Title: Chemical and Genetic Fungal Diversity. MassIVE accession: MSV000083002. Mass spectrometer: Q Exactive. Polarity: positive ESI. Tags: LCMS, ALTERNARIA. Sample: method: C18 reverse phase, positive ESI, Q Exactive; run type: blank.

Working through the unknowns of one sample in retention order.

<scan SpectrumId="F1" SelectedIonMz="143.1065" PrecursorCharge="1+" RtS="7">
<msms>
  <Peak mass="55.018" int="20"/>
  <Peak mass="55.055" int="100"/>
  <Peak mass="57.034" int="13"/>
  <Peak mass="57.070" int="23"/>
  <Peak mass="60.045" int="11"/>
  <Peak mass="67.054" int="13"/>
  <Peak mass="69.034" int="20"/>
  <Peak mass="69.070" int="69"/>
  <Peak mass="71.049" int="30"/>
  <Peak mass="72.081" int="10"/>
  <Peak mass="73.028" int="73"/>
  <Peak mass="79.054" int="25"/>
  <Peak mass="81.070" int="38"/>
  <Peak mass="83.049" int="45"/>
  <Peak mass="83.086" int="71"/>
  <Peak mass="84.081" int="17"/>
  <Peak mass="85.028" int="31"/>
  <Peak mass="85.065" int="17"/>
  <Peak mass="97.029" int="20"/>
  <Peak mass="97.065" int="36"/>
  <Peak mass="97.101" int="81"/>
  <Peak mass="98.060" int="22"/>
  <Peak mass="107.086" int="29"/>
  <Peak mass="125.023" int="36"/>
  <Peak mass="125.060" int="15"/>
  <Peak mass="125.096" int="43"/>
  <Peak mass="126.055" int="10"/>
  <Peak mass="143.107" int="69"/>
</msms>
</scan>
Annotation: Neutral losses: H2O to 125.096, CH2O2 to 97.101, C2H6O to 97.065, C2H4O2 to 83.086. Small ions: 125.096 C8H13O+, 98.060 C5H8NO+, 97.101 C7H13+, 97.065 C6H9O+, 85.065 C5H9O+, 85.028 C4H5O2+, 84.081 C5H10N+, 83.086 C6H11+, 83.049 C5H7O+, 81.070 C6H9+, 73.028 C3H5O2+, 72.081 C4H10N+, 71.049 C4H7O+, 69.070 C5H9+, 69.034 C4H5O+, 67.054 C5H7+, 57.070 C4H9+, 57.034 C3H5O+, 55.055 C4H7+, 55.018 C3H3O+. No confident formula. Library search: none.

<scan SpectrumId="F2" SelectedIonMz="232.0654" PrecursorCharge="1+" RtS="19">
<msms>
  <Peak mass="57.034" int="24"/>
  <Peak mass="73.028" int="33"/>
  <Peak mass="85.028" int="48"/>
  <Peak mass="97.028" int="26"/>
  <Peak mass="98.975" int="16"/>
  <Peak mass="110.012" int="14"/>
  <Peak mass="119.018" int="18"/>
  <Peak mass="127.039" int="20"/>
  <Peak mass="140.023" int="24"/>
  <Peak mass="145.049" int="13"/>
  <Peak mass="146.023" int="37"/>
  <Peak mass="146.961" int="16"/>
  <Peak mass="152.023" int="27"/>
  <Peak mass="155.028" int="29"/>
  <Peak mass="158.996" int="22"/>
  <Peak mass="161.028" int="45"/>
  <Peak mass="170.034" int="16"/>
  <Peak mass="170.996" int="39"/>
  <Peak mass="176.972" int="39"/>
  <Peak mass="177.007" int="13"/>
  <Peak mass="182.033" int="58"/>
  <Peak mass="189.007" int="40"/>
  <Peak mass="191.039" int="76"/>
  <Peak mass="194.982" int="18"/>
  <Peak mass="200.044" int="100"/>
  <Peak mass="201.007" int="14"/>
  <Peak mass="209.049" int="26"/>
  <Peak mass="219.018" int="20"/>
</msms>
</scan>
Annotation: Small ions: 145.049 C6H9O4+, 127.039 C6H7O3+, 97.028 C5H5O2+, 85.028 C4H5O2+, 73.028 C3H5O2+, 57.034 C3H5O+. No confident formula. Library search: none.

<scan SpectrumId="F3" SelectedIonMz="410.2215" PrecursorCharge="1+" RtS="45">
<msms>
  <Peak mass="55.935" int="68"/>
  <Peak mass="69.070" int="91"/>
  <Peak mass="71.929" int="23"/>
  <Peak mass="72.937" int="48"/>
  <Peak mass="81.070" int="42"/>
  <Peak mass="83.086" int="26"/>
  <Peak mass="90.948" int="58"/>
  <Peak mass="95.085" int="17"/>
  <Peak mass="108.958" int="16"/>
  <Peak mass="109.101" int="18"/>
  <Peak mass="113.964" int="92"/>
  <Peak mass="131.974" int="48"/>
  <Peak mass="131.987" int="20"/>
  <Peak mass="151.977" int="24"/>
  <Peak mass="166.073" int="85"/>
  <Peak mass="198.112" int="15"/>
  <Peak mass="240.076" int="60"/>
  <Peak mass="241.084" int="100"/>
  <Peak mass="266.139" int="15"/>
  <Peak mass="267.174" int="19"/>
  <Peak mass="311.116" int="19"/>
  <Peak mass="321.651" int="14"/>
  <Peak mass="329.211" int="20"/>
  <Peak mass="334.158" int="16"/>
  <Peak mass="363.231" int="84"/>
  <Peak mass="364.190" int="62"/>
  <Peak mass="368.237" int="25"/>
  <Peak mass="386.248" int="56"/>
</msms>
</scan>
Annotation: Small ions: 166.073 C6H8N5O+, 109.101 C8H13+, 95.085 C7H11+, 83.086 C6H11+, 81.070 C6H9+, 69.070 C5H9+. No confident formula. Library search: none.

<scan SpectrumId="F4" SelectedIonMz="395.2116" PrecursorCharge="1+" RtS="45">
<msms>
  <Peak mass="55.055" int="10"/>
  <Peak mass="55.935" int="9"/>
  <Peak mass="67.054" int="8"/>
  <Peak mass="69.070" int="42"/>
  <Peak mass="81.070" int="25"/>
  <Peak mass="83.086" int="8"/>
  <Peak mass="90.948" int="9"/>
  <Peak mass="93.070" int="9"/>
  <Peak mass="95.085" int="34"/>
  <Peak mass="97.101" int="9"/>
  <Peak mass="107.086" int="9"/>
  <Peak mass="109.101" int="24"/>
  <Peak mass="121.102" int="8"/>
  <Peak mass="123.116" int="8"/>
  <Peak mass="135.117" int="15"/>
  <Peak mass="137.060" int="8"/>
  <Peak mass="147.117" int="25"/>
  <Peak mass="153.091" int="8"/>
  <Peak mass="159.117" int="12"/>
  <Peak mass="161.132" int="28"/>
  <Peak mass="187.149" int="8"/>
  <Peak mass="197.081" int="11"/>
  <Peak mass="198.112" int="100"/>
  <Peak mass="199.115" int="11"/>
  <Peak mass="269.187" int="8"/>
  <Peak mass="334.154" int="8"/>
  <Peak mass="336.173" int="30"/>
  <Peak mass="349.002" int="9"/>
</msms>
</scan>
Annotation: The ion at 198.112 would be the monomer if this is a proton-bound dimer. Small ions: 161.132 C12H17+, 159.117 C12H15+, 153.091 C9H13O2+, 147.117 C11H15+, 137.060 C8H9O2+, 135.117 C10H15+, 123.116 C9H15+, 121.102 C9H13+, 109.101 C8H13+, 107.086 C8H11+, 97.101 C7H13+, 95.085 C7H11+, 93.070 C7H9+, 83.086 C6H11+, 81.070 C6H9+, 69.070 C5H9+, 67.054 C5H7+, 55.055 C4H7+. No confident formula. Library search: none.

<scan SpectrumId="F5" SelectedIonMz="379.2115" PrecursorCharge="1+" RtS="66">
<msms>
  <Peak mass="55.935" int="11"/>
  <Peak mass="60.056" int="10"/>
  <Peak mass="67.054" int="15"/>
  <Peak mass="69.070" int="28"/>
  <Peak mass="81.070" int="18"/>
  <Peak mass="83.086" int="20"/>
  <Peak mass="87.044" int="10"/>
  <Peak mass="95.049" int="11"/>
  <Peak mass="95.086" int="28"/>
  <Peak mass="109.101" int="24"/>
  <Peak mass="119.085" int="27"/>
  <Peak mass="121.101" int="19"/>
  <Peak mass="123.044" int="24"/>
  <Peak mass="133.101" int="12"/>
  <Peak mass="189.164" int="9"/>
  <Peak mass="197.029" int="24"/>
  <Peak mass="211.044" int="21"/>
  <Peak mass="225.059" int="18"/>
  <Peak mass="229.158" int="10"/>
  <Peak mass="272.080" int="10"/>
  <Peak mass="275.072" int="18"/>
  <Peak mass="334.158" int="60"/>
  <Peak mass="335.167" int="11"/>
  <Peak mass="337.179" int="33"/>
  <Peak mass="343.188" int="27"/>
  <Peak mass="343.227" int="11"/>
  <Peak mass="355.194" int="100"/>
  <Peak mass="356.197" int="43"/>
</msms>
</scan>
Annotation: Small ions: 133.101 C10H13+, 123.044 C7H7O2+, 121.101 C9H13+, 119.085 C9H11+, 109.101 C8H13+, 95.086 C7H11+, 95.049 C6H7O+, 87.044 C4H7O2+, 83.086 C6H11+, 81.070 C6H9+, 69.070 C5H9+, 67.054 C5H7+. No confident formula. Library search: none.

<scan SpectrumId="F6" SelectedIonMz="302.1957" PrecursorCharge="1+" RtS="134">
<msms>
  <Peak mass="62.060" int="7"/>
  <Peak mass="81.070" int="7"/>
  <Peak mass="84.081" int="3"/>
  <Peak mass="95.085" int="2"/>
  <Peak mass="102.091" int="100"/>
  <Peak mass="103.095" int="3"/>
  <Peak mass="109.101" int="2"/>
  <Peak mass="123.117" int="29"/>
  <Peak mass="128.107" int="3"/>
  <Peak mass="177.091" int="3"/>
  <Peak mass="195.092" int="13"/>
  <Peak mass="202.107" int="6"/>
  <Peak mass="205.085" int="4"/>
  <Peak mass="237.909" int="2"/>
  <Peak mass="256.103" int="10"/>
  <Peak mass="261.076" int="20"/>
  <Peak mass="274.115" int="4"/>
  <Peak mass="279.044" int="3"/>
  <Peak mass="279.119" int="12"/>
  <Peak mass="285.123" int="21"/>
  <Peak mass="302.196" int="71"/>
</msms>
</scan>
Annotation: Composition C15H28NO5+; not identified further. This scan alone may not settle the call.
Fragment ions: 62.060 C2H8NO+; 81.070 C6H9+; 102.091 C5H12NO+; 123.117 C9H15+ (C6H13NO5 lost); 202.107 C9H16NO4+ (C6H12O lost); 302.196 precursor

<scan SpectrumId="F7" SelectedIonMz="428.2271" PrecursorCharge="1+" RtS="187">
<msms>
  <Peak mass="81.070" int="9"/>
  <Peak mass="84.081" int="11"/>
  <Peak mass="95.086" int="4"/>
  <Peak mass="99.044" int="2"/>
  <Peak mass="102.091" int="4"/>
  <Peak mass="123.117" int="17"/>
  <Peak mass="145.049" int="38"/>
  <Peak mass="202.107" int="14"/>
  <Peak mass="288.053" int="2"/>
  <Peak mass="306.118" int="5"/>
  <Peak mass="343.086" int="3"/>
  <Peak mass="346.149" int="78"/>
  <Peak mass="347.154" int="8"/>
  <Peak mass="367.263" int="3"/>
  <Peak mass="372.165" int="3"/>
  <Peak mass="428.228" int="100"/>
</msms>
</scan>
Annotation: Formula candidates: C21H34NO8+, score 0.60. Under C21H34NO8+: fragment formulas: 346.149 C15H24NO8+, 306.118 C12H20NO8+, 202.107 C9H16NO4+, 145.049 C6H9O4+, 123.117 C9H15+, 95.086 C7H11+, 81.070 C6H9+. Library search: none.

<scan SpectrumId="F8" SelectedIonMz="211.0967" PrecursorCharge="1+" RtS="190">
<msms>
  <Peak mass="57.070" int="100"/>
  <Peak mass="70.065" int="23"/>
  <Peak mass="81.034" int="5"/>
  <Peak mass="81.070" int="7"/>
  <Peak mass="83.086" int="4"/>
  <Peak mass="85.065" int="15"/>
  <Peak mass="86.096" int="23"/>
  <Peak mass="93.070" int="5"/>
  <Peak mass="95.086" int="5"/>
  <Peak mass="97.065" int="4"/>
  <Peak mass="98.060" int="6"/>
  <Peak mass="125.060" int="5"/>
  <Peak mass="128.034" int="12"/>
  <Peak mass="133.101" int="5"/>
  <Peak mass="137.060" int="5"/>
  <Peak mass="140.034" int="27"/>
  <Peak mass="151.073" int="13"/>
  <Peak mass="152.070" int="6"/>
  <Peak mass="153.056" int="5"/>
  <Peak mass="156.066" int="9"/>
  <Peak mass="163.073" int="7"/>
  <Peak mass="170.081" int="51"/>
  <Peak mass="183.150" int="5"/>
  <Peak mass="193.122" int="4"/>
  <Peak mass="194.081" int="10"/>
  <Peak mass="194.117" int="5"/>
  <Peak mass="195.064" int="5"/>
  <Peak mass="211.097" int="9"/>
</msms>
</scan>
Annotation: Small ions: 170.081 C8H12NO3+, 156.066 C7H10NO3+, 152.070 C8H10NO2+, 140.034 C6H6NO3+, 133.101 C10H13+, 125.060 C7H9O2+, 85.065 C5H9O+, 81.070 C6H9+, 81.034 C5H5O+, 70.065 C4H8N+, 57.070 C4H9+. No confident formula. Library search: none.
